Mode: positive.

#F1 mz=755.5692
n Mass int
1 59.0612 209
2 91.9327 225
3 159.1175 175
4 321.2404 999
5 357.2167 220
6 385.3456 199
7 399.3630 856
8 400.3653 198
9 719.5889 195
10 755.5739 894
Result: Low-mass fragments fit 159.1175 C12H15+, 59.0612 C2H7N2+. Eluted at 15.4 min.

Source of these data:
Species: Homo sapiens
Instrument: Q-Exactive
Preparation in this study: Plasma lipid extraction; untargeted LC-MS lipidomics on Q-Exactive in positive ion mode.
Material: plasma
Clinical group: normal control
Method: positive mode LC-MS, Q-Exactive
Title: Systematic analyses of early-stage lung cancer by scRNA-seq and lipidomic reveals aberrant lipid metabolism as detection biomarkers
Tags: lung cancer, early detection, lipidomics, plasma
